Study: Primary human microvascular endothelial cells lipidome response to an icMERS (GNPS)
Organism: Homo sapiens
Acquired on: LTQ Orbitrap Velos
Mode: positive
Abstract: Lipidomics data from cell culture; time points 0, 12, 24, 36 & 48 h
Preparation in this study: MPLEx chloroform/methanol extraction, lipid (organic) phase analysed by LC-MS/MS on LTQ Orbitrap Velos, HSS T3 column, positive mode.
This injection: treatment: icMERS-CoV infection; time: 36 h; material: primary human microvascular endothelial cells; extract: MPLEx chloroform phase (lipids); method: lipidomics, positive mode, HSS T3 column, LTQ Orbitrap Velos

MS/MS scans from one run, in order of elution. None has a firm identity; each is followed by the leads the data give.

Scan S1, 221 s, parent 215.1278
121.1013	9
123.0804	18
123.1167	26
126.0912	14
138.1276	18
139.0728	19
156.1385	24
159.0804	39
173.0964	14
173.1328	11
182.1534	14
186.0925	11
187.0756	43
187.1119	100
Best ion formula, uncertain: C11H19O4+. The call may need more than this one scan.

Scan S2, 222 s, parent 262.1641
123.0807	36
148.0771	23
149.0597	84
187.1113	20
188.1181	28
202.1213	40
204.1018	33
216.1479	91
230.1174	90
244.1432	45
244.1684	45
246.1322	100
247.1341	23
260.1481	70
No annotation.

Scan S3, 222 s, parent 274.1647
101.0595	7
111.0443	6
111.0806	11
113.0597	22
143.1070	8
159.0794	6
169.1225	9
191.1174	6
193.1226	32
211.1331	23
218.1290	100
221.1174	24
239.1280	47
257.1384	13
Likely formula C13H20O5 ([M+NH4]+, ion C13H24NO5+).
Annotated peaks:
- 101.0595 = C5H9O2+
- 111.0443 = C6H7O2+
- 111.0806 = C7H11O+
- 113.0597 = C6H9O2+
- 143.1070 = C8H15O2+
- 169.1225 = C10H17O2+
- 193.1226 = C12H17O2+ (loss of CH7NO3)
- 211.1331 = C12H19O3+ (loss of CH5NO2)
- 221.1174 = C13H17O3+ (loss of 2 H2O + NH3)
- 239.1280 = C13H19O4+ (loss of H2O + NH3)
- 257.1384 = C13H21O5+ (loss of NH3)
Ranked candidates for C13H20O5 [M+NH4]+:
- CC1CC(C)(C2OC(=O)C(C)C(O)C2C)OC1=O (0.21)
- CC(=O)C1(C)CC2(O)CC(C)(C(C)=O)OC2(C)O1 (0.08)
- something else (0.71)

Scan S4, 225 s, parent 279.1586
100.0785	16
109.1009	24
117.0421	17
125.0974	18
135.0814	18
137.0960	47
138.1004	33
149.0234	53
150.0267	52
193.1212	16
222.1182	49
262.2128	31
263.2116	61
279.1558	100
Likely formula C16H22O4 ([M+H]+, ion C16H23O4+).

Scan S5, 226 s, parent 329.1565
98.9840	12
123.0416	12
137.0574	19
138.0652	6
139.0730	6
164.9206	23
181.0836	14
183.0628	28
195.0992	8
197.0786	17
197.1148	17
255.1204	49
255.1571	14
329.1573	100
Neutral losses: C2H2O3 to 255.1571, C5H8O4 to 197.1148.

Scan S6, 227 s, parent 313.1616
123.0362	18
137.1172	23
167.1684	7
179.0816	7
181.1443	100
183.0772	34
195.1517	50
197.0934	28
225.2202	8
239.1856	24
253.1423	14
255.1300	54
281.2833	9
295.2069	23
Best ion formula, uncertain: C14H26NaO6+. This scan alone may not settle the call. Some main peaks are unassigned, so the spectrum may be mixed.

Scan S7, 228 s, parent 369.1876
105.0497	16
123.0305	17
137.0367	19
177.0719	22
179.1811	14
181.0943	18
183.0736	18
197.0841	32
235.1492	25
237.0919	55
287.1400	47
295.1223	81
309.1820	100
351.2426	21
Best ion formula, uncertain: C17H30NaO7+. This scan alone may not settle the call. Some main peaks are unassigned, so the spectrum may be mixed.

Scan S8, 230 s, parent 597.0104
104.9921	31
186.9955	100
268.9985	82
Probably not a sample metabolite as such: salt cluster ion, C14H21O14Na8+.

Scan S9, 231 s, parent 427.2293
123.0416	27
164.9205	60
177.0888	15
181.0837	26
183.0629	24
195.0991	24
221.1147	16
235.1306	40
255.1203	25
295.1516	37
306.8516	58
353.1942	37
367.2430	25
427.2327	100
Likely formula C20H36O8 ([M+Na]+, ion C20H36NaO8+).
Annotated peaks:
- 123.0416 = C5H8NaO2+
- 177.0888 = C9H14NaO2+
- 181.0837 = C8H14NaO3+
- 183.0629 = C7H12NaO4+
- 195.0991 = C9H16NaO3+
- 221.1147 = C11H18NaO3+
- 235.1306 = C12H20NaO3+
- 255.1203 = C11H20NaO5+
- 295.1516 = C14H24NaO5+
- 353.1942 = C17H30NaO6+ (loss of C3H6O2)
- 427.2327 = precursor

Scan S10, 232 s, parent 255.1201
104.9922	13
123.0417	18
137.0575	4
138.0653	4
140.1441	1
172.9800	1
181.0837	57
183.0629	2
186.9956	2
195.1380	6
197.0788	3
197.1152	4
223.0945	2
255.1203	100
Best ion formula, uncertain: C11H20NaO5+.
Annotated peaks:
- 123.0417 = C5H8NaO2+
- 137.0575 = C6H10NaO2+
- 181.0837 = C8H14NaO3+ (loss of C3H6O2)
- 197.0788 = C8H14NaO4+ (loss of C3H6O)
- 197.1152 = C9H18NaO3+ (loss of C2H2O2)
- 223.0945 = C10H16NaO4+ (loss of CH4O)
- 255.1203 = precursor

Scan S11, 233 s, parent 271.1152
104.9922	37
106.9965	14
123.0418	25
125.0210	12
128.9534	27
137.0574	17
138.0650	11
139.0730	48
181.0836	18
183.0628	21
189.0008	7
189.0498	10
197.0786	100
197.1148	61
Best ion formula, uncertain: C11H20NaO6+. The call may need more than this one scan.
Annotated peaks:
- 123.0418 = C5H8NaO2+
- 125.0210 = C4H6NaO3+
- 137.0574 = C6H10NaO2+
- 139.0730 = C6H12NaO2+
- 181.0836 = C8H14NaO3+ (loss of C3H6O3)
- 183.0628 = C7H12NaO4+ (loss of C4H8O2)
- 197.0786 = C8H14NaO4+ (loss of C3H6O2)
- 197.1148 = C9H18NaO3+ (loss of C2H2O3)

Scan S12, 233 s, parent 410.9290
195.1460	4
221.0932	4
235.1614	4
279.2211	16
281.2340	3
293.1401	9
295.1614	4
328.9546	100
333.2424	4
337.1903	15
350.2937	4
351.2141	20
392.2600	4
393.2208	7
Reads as inorganic or metal-containing ion. This scan alone may not settle the call.

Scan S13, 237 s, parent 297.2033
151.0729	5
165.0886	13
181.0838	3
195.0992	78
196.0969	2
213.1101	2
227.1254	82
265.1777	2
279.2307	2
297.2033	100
Candidate ion formulas, none certain: C15H30NaO4+ (score 0.09, explains 84%).

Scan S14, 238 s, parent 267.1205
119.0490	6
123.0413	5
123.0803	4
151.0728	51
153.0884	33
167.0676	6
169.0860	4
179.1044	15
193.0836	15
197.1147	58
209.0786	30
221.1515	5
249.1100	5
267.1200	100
Best ion formula, uncertain: C12H20NaO5+. The call may need more than this one scan.
Annotated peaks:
- 119.0490 = C8H7O+
- 123.0413 = C5H8NaO2+
- 123.0803 = C8H11O+
- 151.0728 = C7H12NaO2+
- 153.0884 = C7H14NaO2+
- 167.0676 = C7H12NaO3+
- 169.0860 = C9H13O3+ (loss of C3H7NaO2)
- 179.1044 = C9H16NaO2+ (loss of C3H4O3)
- 193.0836 = C9H14NaO3+ (loss of C3H6O2)
- 197.1147 = C9H18NaO3+ (loss of C3H2O2)
- 209.0786 = C9H14NaO4+ (loss of C3H6O)
- 249.1100 = C12H18NaO4+ (loss of H2O)
- 267.1200 = precursor

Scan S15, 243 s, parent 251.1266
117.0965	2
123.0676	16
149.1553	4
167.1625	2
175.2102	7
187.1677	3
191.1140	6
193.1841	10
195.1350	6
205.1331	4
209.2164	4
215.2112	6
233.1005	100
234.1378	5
Composition C14H19O4+; not identified further. This scan alone may not settle the call. Some main peaks are unassigned, so the spectrum may be mixed.

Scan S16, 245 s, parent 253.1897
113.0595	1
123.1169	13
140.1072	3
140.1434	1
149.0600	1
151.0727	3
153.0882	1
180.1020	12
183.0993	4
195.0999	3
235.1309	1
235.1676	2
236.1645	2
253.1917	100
Best ion formula, uncertain: C14H25N2O2+. The call may need more than this one scan.
Annotated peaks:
- 113.0595 = C6H9O2+
- 123.1169 = C9H15+
- 140.1072 = C8H14NO+
- 140.1434 = C9H18N+
- 180.1020 = C10H14NO2+ (loss of C4H11N)
- 236.1645 = C14H22NO2+ (loss of NH3)
- 253.1917 = precursor

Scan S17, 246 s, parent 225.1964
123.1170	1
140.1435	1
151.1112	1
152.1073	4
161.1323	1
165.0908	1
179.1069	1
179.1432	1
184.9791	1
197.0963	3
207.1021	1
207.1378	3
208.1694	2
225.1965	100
Tentatively C=C(C)C(=O)NC1CC(C)(C)NC(C)(C)C1 (C13H24N2O, [M+H]+).
Annotated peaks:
- 123.1170 = C9H15+
- 140.1435 = C9H18N+ (loss of C4H7NO)
- 151.1112 = C10H15O+ (loss of C3H10N2)
- 152.1073 = C9H14NO+ (loss of C4H11N)
- 161.1323 = C12H17+ (loss of CH8N2O)
- 179.1432 = C12H19O+ (loss of CH6N2)
- 208.1694 = C13H22NO+ (loss of NH3)
- 225.1965 = precursor
Ranked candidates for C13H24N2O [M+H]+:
- C=C(C)C(=O)NC1CC(C)(C)NC(C)(C)C1 (0.70)
- something else (0.30)

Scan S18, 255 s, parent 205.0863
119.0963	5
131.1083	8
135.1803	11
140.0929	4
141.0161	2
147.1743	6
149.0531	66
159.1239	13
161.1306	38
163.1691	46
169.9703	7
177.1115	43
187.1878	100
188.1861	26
Best ion formula, uncertain: C12H13O3+. This scan alone may not settle the call. Some main peaks are unassigned, so the spectrum may be mixed.

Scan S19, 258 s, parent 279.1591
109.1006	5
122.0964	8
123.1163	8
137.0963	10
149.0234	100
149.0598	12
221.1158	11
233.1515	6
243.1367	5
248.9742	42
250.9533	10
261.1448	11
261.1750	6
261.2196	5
Best ion formula, uncertain: C16H23O4+.
Annotated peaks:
- 109.1006 = C8H13+
- 123.1163 = C9H15+
- 137.0963 = C9H13O+
- 149.0234 = C8H5O3+
- 149.0598 = C9H9O2+
Ranked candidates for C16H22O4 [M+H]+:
- Dibutyl phthalate, CCCCOC(=O)c1ccccc1C(=O)OCCCC (0.30)
- Diisobutyl phthalate, CC(C)COC(=O)c1ccccc1C(=O)OCC(C)C (0.04)
- MEHP, CCCCC(CC)COC(=O)c1ccccc1C(=O)O (0.04)
- Octyl hydrogen phthalate, CCCCCCCCOC(=O)c1ccccc1C(=O)O (0.03)
- something else (0.59)

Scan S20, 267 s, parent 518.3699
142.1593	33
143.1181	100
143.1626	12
By mass alone: 143.1181 C7H15N2O+, 142.1593 C9H20N+. Candidate ion formulas, none certain: C28H48N5O4+ (score 0.09, explains 84%).

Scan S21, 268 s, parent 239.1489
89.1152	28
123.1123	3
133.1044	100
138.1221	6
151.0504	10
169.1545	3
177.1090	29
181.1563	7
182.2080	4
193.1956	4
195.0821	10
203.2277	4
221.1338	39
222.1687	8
Best ion formula, uncertain: C10H23O6+. This scan alone may not settle the call. Some main peaks are unassigned, so the spectrum may be mixed.

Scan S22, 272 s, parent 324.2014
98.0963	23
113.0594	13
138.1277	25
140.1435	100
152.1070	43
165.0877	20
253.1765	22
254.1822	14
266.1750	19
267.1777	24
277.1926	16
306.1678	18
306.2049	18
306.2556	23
By mass alone: 140.1435 C9H18N+, 98.0963 C6H12N+. Candidate ion formulas, none certain: C14H30NO7+ (score 0.08, explains 38%).

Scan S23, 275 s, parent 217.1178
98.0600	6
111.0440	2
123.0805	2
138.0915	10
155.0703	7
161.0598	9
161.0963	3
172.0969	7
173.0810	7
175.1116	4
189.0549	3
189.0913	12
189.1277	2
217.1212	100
Neutral losses: CH3NO to 172.0969. By mass alone: 172.0969 C8H14NO3+, 155.0703 C8H11O3+, 138.0915 C8H12NO+, 111.0440 C6H7O2+, 98.0600 C5H8NO+.

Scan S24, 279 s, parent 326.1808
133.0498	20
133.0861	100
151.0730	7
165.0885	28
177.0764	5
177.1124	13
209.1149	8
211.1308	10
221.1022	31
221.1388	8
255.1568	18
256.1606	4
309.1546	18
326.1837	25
[M+NH4]+ of C13H24O8; a weak lead is 1,3,6,9,12,15,18-heptaoxacycloicosan-2-one, O=C1OCCOCCOCCOCCOCCOCCO1 or something close to it.
Annotated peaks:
- 133.0498 = C5H9O4+
- 133.0861 = C6H13O3+
- 177.0764 = C7H13O5+
- 177.1124 = C8H17O4+
- 221.1022 = C9H17O6+
- 221.1388 = C10H21O5+
- 309.1546 = C13H25O8+ (loss of NH3)
- 326.1837 = precursor
Ranked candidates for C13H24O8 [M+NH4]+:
- 1,3,6,9,12,15,18-heptaoxacycloicosan-2-one, O=C1OCCOCCOCCOCCOCCOCCO1 (0.39)
- 1,4,7,10,13,16-hexaoxacyclooctadecane-2-carboxylic acid, O=C(O)C1COCCOCCOCCOCCOCCO1 (0.05)
- something else (0.56)

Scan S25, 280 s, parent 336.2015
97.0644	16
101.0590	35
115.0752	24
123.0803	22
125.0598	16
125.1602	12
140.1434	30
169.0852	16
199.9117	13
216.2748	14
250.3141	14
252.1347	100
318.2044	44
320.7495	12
Best ion formula, uncertain: C15H30NO7+. The call may need more than this one scan.
Annotated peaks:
- 97.0644 = C6H9O+
- 101.0590 = C5H9O2+
- 115.0752 = C6H11O2+
- 123.0803 = C8H11O+
- 125.0598 = C7H9O2+
- 169.0852 = C9H13O3+
- 252.1347 = C14H20O4+•

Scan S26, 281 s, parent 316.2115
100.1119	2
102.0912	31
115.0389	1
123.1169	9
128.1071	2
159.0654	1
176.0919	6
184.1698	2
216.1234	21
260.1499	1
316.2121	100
[M+H]+ of C16H29NO5; a weak lead is COC(=O)CCC(=O)OCCN1C(C)(C)CC(O)CC1(C)C or something close to it. Class: Fatty Acyls.
Annotated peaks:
- 100.1119 = C6H14N+
- 102.0912 = C5H12NO+
- 115.0389 = C5H7O3+
- 123.1169 = C9H15+
- 128.1071 = C7H14NO+
- 176.0919 = C7H14NO4+
- 184.1698 = C11H22NO+
- 216.1234 = C10H18NO4+
- 316.2121 = precursor
Ranked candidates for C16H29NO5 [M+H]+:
- COC(=O)CCC(=O)OCCN1C(C)(C)CC(O)CC1(C)C (0.44)
- C=C(CC(=O)OC)OOCCN1C(C)(C)CC(O)CC1(C)C (0.07)
- COC(=O)CCC(=O)OCCN1C(C)(C)CCC(O)C1(C)C (0.05)
- something else (0.44)

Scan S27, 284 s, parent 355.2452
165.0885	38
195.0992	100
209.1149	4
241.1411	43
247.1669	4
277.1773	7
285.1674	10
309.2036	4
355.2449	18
Candidate ion formulas, none certain: C18H36NaO5+ (score 0.10, explains 94%).

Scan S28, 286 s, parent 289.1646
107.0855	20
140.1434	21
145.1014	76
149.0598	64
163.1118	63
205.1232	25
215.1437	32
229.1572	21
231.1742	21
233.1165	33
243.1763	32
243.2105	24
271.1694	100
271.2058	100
Best ion formula, uncertain: C14H25O6+. This ion alone may not settle the call.

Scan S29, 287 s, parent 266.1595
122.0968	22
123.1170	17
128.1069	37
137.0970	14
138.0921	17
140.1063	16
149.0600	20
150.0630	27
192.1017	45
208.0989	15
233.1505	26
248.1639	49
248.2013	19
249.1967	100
By mass alone: 128.1069 C7H14NO+, 122.0968 C8H12N+.
